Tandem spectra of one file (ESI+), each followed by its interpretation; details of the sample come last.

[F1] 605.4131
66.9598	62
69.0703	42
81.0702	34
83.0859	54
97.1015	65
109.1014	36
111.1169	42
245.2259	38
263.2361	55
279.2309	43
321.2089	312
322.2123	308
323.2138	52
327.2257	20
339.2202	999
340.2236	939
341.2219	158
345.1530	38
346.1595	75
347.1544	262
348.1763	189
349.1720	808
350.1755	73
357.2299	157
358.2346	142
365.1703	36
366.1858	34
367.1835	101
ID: Low-mass fragments fit 97.1015 C7H13+, 83.0859 C6H11+. RT = 33.9 min

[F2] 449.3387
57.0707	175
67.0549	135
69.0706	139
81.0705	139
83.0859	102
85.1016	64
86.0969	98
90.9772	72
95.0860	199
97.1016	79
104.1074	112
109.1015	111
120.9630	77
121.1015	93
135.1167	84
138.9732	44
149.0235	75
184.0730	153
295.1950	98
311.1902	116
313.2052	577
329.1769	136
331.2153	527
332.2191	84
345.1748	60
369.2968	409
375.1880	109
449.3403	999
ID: Low-mass fragments fit 135.1167 C10H15+, 121.1015 C9H13+, 109.1015 C8H13+, 104.1074 C5H14NO+, 97.1016 C7H13+, 95.0860 C7H11+, 86.0969 C5H12N+, 85.1016 C6H13+, 83.0859 C6H11+, 81.0705 C6H9+, 69.0706 C5H9+, 67.0549 C5H7+, 57.0707 C4H9+. RT = 33.6 min

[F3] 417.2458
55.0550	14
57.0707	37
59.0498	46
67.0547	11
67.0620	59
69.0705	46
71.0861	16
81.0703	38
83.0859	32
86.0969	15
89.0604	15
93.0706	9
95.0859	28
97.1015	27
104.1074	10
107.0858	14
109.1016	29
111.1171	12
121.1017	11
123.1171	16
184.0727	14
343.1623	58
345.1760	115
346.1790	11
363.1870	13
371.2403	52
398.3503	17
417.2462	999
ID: Losses from the precursor: CH2O2 to 371.2403. Low-mass fragments fit 123.1171 C9H15+, 121.1017 C9H13+, 111.1171 C8H15+, 109.1016 C8H13+, 107.0858 C8H11+, 104.1074 C5H14NO+, 97.1015 C7H13+, 95.0859 C7H11+, 93.0706 C7H9+, 89.0604 C4H9O2+, 86.0969 C5H12N+, 83.0859 C6H11+, 81.0703 C6H9+, 71.0861 C5H11+, 69.0705 C5H9+, 67.0547 C5H7+, 59.0498 C3H7O+, 57.0707 C4H9+, 55.0550 C4H7+. RT = 33.9 min

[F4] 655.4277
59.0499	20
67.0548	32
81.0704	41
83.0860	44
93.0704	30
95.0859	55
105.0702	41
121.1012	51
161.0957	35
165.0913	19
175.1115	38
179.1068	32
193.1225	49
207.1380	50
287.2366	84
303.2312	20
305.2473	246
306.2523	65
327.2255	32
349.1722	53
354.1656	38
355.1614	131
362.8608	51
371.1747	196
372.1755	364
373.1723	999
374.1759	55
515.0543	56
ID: Low-mass fragments fit 121.1012 C9H13+, 95.0859 C7H11+. RT = 33.9 min

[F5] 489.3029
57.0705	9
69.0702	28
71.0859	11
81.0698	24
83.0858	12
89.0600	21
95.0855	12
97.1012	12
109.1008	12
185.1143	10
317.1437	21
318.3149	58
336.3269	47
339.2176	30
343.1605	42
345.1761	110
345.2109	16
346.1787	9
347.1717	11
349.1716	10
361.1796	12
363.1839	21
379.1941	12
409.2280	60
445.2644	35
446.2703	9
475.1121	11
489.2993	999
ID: Low-mass fragments fit 109.1008 C8H13+, 97.1012 C7H13+, 95.0855 C7H11+, 89.0600 C4H9O2+, 83.0858 C6H11+, 81.0698 C6H9+, 71.0859 C5H11+, 69.0702 C5H9+, 57.0705 C4H9+. RT = 33.9 min

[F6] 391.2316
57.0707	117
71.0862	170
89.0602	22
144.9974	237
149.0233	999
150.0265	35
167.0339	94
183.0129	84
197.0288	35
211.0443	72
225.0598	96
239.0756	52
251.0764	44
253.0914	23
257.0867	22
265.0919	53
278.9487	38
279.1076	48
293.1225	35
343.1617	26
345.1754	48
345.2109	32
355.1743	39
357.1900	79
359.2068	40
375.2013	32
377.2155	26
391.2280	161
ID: Low-mass fragments fit 71.0862 C5H11+, 57.0707 C4H9+. RT = 33.9 min

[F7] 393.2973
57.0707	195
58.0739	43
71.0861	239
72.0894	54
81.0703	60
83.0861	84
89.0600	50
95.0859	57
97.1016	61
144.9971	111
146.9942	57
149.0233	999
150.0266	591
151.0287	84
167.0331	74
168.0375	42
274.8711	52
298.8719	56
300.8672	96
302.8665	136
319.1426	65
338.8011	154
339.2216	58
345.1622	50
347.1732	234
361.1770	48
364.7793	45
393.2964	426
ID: Best ion formula, uncertain: C22H42NaO4+. The call may need more than this one scan. RT = 33.8 min

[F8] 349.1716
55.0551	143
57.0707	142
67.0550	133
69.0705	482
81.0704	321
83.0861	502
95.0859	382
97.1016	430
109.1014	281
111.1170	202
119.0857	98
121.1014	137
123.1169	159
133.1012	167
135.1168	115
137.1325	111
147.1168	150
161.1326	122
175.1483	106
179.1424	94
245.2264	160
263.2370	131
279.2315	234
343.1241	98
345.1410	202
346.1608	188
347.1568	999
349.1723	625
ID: Tentative formulas, best first: C13H25N4O7+ 0.76. If right, neutral C13H24N4O7, [M+H]+. Under C13H25N4O7+: fragments: 147.1168 C11H15+, 137.1325 C10H17+, 135.1168 C10H15+, 133.1012 C10H13+, 123.1169 C9H15+, 121.1014 C9H13+, 119.0857 C9H11+, 111.1170 C8H15+, 109.1014 C8H13+, 97.1016 C7H13+, 95.0859 C7H11+, 83.0861 C6H11+, 81.0704 C6H9+, 69.0705 C5H9+, 67.0550 C5H7+, 57.0707 C4H9+, 55.0551 C4H7+. RT = 33.9 min

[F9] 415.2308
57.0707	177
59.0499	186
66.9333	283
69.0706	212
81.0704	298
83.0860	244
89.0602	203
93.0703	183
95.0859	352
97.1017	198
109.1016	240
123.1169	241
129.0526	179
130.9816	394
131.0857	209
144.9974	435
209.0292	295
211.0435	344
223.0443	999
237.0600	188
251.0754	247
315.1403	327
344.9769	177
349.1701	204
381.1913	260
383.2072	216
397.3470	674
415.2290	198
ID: Low-mass fragments fit 131.0857 C10H11+, 123.1169 C9H15+, 109.1016 C8H13+, 97.1017 C7H13+, 95.0859 C7H11+, 93.0703 C7H9+, 89.0602 C4H9O2+, 83.0860 C6H11+, 81.0704 C6H9+, 69.0706 C5H9+, 59.0499 C3H7O+, 57.0707 C4H9+. RT = 33.9 min

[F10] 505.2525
69.0705	73	C5H9+
81.0704	71	C6H9+
83.0860	64	C6H11+
90.9770	43
95.0859	70	C7H11+
97.1016	80	C7H13+
109.1015	59	C8H13+
111.1171	45	C8H15+
120.9663	49
121.1012	51	C9H13+
123.1171	42	C9H15+
176.9922	219	C3H7NaO5P+
195.0029	999	C3H9NaO6P+
213.0011	42
285.2208	42
311.2577	411
312.2606	45
317.1465	87
341.3051	59	C21H41O3+ loss of CH2NaO6P
345.1718	102
347.1743	244
348.1769	88
349.1721	211
365.3050	102	C21H42NaO3+ loss of CHO6P
395.3309	66
413.2055	63
461.2643	222	C21H43NaO7P+ loss of CO2
462.2678	92
ID: Ion C22H43NaO9P+, likely [M+Na]+ of C22H43O9P; structure open. RT = 33.9 min

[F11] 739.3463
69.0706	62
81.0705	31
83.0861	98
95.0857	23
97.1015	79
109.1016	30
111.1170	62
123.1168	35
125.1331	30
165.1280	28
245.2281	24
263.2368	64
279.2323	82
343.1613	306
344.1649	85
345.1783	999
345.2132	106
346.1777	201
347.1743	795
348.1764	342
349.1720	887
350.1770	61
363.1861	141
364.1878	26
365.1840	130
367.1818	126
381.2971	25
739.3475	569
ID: Low-mass fragments fit 111.1170 C8H15+, 97.1015 C7H13+, 83.0861 C6H11+, 69.0706 C5H9+. RT = 33.8 min

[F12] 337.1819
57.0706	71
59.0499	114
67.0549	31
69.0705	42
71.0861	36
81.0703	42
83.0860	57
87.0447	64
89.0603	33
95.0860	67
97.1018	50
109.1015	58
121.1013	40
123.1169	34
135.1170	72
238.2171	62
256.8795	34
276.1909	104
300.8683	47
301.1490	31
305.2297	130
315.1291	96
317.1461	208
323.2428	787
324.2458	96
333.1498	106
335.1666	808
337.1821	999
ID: Low-mass fragments fit 135.1170 C10H15+, 109.1015 C8H13+, 97.1018 C7H13+, 95.0860 C7H11+, 87.0447 C4H7O2+, 83.0860 C6H11+, 81.0703 C6H9+, 69.0705 C5H9+, 59.0499 C3H7O+, 57.0706 C4H9+. RT = 33.7 min

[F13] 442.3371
55.0550	19
57.0341	75	C3H5O+
57.0706	57	C4H9+
59.0499	999	C3H7O+
69.0704	27
71.0862	27
81.0703	52	C6H9+
83.0861	48	C6H11+
86.0970	51
89.0602	46	C4H9O2+
90.9771	47
95.0860	20
98.9848	26
99.0808	18
101.0602	20
104.1072	23
109.1015	17
115.0755	22
117.0912	330	C6H13O2+
139.0155	69
163.0152	17
175.1329	63	C9H19O3+
184.0733	62
258.9116	21
341.2348	86
343.1655	24
345.1765	66
359.2473	52
ID: [M+NH4]+ of C21H44O8; probably PPG (7), CC(O)COC(C)COC(C)COC(C)COC(C)COC(C)COC(C)CO or a near isomer. RT = 33.8 min.
Chance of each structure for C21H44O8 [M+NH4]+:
  0.33 PPG (7), CC(O)COC(C)COC(C)COC(C)COC(C)COC(C)COC(C)CO
  0.06 CC(O)COCC(C)OCC(C)OCC(C)OCC(C)OCC(C)OCC(C)O
  0.61 not listed

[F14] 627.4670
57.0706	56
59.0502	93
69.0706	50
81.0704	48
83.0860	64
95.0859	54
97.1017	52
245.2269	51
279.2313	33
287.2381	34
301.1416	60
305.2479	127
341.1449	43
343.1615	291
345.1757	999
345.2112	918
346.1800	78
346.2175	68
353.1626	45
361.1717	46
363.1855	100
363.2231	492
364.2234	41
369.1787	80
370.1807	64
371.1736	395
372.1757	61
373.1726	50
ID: Low-mass fragments fit 97.1017 C7H13+, 95.0859 C7H11+, 83.0860 C6H11+, 57.0706 C4H9+. RT = 33.7 min

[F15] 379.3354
69.0705	70	C5H9+
81.0704	93	C6H9+
95.0859	106	C7H11+
97.1016	57	C7H13+
109.1015	118	C8H13+
123.1170	62	C9H15+
135.1167	62	C10H15+
137.1324	55	C10H17+
147.1169	68	C11H15+
149.1329	61	C11H17+
161.1326	91	C12H17+
163.1479	64	C12H19+
173.1325	105	C13H17+
175.1484	57	C13H19+
187.1482	71	C14H19+ loss of C14H24
215.1793	73	C16H23+ loss of C12H20
243.2107	161	C18H27+ loss of C10H16
255.2103	52	C19H27+ loss of C9H16
268.2186	70	C20H28+•
269.2255	99
283.2422	65	C21H31+ loss of C7H12
297.2577	507	C22H33+ loss of C6H10
298.2616	56
309.2575	392	C23H33+ loss of C5H10
323.2718	72
345.1569	133
347.1733	185
379.3358	999	C28H43+ precursor
ID: Best ion formula, uncertain: C28H43+. Another ion of the same compound would help confirm this. RT = 33.8 min

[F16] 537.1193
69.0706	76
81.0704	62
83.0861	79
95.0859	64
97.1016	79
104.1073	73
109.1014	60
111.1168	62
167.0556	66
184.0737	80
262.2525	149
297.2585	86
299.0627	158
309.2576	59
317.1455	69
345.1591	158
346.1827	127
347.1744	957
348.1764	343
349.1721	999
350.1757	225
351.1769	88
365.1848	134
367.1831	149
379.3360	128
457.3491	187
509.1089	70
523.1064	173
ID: Low-mass fragments fit 111.1168 C8H15+, 109.1014 C8H13+, 104.1073 C5H14NO+, 97.1016 C7H13+, 95.0859 C7H11+, 83.0861 C6H11+, 81.0704 C6H9+, 69.0706 C5H9+. RT = 33.9 min

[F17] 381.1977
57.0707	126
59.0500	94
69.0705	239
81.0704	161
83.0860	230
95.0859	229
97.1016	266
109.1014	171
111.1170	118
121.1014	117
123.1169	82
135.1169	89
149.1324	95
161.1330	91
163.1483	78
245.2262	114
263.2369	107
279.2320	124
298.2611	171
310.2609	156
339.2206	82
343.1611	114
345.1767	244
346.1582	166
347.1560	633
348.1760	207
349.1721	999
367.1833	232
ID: Losses from the precursor: CH4O to 349.1721, 2 H2O to 345.1767. Low-mass fragments fit 163.1483 C12H19+, 161.1330 C12H17+, 149.1324 C11H17+, 135.1169 C10H15+, 123.1169 C9H15+, 121.1014 C9H13+, 111.1170 C8H15+, 109.1014 C8H13+, 97.1016 C7H13+, 95.0859 C7H11+, 83.0860 C6H11+, 81.0704 C6H9+, 69.0705 C5H9+, 57.0707 C4H9+. Tentative formulas, best first: C14H29N4O8+ 0.23. RT = 33.9 min

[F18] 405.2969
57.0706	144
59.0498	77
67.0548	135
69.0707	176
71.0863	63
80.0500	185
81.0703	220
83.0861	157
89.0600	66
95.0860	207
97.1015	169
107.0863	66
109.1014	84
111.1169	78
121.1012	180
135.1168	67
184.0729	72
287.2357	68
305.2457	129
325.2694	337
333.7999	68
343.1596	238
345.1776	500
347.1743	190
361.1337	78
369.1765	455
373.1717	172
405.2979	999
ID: Low-mass fragments fit 135.1168 C10H15+, 121.1012 C9H13+, 111.1169 C8H15+, 109.1014 C8H13+, 107.0863 C8H11+, 97.1015 C7H13+, 95.0860 C7H11+, 89.0600 C4H9O2+, 83.0861 C6H11+, 81.0703 C6H9+, 80.0500 C5H6N+, 71.0863 C5H11+, 69.0707 C5H9+, 67.0548 C5H7+, 59.0498 C3H7O+, 57.0706 C4H9+. RT = 33.9 min

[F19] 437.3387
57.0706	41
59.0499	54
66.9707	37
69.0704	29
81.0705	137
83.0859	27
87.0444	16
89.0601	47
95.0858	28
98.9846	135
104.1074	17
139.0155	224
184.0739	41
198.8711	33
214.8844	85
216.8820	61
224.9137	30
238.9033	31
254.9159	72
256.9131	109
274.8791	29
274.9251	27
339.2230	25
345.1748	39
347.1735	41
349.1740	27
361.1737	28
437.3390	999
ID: Low-mass fragments fit 104.1074 C5H14NO+, 95.0858 C7H11+, 89.0601 C4H9O2+, 87.0444 C4H7O2+, 83.0859 C6H11+, 81.0705 C6H9+, 69.0704 C5H9+, 59.0499 C3H7O+, 57.0706 C4H9+. Tentative formulas, best first: C23H50O5P+ 0.23. RT = 33.8 min

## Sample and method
Organism or sample type: Bathymodiolus azoricus
Mass spectrometer: Q Exactive
Preparation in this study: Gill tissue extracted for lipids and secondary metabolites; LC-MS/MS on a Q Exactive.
Material: gill tissue
Dataset: Bathymodiolus comp
MassIVE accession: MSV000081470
